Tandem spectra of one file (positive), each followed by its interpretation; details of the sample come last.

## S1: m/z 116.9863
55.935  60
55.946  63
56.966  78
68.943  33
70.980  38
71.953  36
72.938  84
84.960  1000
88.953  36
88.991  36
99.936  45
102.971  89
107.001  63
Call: Likely inorganic or metal-containing ion. (p = 0.80) The spectrum may be mixed. RT 65 s. Energy setting: 40.

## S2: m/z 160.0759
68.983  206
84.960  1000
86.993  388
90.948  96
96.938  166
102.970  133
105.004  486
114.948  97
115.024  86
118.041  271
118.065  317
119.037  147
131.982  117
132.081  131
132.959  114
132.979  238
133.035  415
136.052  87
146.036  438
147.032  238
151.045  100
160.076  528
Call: Ion formula probably C10H10NO+. May be an in-source fragment. Some main peaks are unassigned, so the spectrum may be mixed. The spectrum may be mixed. RT 65 s. Energy setting: 40.

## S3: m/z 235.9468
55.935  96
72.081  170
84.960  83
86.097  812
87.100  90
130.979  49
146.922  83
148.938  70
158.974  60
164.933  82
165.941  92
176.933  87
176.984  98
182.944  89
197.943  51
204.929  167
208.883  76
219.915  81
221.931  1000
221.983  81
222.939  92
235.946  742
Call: Likely inorganic or metal-containing ion. (p = 0.80) The spectrum may be mixed. RT 65 s. Energy setting: 40.

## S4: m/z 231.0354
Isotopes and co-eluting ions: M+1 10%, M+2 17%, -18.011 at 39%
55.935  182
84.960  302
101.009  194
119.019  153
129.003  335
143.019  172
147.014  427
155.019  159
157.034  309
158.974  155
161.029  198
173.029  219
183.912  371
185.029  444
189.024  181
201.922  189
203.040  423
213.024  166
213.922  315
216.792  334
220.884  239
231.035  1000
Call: Precursor loses CO to 203.040, CH2O2 to 185.029, C2H2O3 to 157.034. RT 65 s. Energy setting: 40.

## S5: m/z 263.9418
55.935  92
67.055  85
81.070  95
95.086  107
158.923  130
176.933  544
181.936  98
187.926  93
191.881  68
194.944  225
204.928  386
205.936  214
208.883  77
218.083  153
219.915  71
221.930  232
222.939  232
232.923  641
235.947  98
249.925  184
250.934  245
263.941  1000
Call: Likely inorganic or metal-containing ion. (p = 0.80) The spectrum may be mixed. RT 65 s. Energy setting: 40.

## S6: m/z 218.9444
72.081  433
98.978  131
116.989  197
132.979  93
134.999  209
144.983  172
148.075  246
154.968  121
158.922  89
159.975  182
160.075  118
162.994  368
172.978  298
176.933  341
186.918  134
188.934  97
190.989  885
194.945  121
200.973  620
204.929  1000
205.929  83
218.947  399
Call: Likely inorganic or metal-containing ion. (p = 0.80) The spectrum may be mixed. RT 65 s. Energy setting: 40.

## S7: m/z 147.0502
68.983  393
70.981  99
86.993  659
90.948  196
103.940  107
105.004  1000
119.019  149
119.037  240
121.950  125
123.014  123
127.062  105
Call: Reads as magnesium adduct ion (MgC4H11O4+). (p = 0.54) The spectrum may be mixed. RT 66 s. Energy setting: 40.

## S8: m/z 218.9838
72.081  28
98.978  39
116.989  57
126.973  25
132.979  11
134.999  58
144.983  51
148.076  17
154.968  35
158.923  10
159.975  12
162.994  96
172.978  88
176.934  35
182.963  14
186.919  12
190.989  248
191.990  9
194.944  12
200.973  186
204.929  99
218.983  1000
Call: Precursor loses H2O to 200.973, CO to 190.989, CH2O2 to 172.978. The spectrum may be mixed. RT 66 s. Energy setting: 40.

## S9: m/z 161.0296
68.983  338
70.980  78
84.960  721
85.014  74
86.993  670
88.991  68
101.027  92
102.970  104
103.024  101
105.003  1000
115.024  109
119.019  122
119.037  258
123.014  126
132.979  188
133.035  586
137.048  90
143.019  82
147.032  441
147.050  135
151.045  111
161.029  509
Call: Reads as magnesium adduct ion (MgC4H9O5+). (p = 0.71) The spectrum may be mixed. RT 66 s. Energy setting: 40.

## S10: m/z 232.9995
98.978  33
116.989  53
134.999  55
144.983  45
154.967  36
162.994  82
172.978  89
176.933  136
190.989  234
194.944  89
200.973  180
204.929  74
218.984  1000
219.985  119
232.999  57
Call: Likely inorganic or metal-containing ion. (p = 0.80) The spectrum may be mixed. RT 66 s. Energy setting: 40.

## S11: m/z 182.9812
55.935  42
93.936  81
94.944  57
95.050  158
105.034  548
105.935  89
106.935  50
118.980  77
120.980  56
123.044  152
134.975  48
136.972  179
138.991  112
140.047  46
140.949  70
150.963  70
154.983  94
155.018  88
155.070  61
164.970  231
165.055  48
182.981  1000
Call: Unassigned. The spectrum may be mixed. RT 66 s. Energy setting: 40.

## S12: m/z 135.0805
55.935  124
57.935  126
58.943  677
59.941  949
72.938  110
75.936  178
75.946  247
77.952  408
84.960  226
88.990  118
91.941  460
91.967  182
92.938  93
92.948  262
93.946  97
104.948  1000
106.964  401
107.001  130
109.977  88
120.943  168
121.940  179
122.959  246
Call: Ion formula probably C9H11O+. Some main peaks are unassigned, so the spectrum may be mixed. The spectrum may be mixed. RT 66 s. Energy setting: 40.

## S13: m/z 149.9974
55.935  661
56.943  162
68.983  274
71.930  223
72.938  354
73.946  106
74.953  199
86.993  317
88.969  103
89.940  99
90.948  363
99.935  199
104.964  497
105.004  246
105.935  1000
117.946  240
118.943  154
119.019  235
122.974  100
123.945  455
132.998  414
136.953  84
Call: Likely inorganic or metal-containing ion. (p = 0.80) The spectrum may be mixed. RT 66 s. Energy setting: 40.

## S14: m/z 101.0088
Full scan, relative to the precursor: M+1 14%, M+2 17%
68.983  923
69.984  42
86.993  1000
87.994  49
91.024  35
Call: Reads as magnesium adduct ion (MgC2H5O3+). (p = 0.76). RT 66 s. Energy setting: 40.

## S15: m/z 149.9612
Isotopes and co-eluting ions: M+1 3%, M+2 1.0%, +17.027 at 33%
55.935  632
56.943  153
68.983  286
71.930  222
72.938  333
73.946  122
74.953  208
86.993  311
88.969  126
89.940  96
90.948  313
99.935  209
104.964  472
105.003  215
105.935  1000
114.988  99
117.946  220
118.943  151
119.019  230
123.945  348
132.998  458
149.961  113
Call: Likely inorganic or metal-containing ion. (p = 0.80). RT 66 s. Energy setting: 40.

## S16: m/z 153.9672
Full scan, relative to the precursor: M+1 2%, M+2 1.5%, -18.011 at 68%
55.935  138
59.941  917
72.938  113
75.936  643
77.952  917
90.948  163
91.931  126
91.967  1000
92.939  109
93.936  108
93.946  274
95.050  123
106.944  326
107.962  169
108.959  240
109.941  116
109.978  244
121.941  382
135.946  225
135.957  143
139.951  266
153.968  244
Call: Likely inorganic or metal-containing ion. (p = 0.80). RT 66 s. Energy setting: 40.

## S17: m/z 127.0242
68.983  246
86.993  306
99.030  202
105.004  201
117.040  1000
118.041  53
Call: Reads as magnesium adduct ion (MgC4H7O3+). (p = 0.75) The spectrum may be mixed. RT 66 s. Energy setting: 40.

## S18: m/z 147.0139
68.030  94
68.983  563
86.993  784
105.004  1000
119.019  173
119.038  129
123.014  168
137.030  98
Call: Precursor loses C2H2O to 105.004, C2H4O2 to 86.993. The spectrum may be mixed. RT 67 s. Energy setting: 40.

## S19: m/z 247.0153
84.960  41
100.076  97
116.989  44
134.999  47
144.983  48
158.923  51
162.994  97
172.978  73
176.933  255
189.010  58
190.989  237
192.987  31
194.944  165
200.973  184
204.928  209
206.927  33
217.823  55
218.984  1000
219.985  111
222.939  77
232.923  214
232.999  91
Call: Likely inorganic or metal-containing ion. (p = 0.80) The spectrum may be mixed. RT 67 s. Energy setting: 40.

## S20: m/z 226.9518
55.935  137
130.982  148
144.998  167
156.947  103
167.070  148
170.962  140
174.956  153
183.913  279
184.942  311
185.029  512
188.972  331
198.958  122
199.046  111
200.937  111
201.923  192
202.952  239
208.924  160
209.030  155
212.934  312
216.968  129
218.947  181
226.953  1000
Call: Likely inorganic or metal-containing ion. (p = 0.80) The spectrum may be mixed. RT 67 s. Energy setting: 40.

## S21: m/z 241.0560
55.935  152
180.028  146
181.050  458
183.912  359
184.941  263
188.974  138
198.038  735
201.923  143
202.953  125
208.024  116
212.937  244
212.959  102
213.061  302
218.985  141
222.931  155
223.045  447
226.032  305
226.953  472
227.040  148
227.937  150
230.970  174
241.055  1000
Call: Precursor loses H2O to 223.045, CO to 213.061. The spectrum may be mixed. RT 67 s. Energy setting: 40.

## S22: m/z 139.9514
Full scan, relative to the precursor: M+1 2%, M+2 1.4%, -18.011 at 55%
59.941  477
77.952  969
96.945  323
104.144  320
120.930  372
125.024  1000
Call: Likely inorganic or metal-containing ion. (p = 0.65). RT 67 s. Energy setting: 40.

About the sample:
Organism or sample type: Triticum aestivum
Acquired on: Thermo Q Exactive HF-X Orbitrap
Method: positive polarity, C18
Extract: 80% methanol
Strain: Zhengmai 7698
Material: grain
Sample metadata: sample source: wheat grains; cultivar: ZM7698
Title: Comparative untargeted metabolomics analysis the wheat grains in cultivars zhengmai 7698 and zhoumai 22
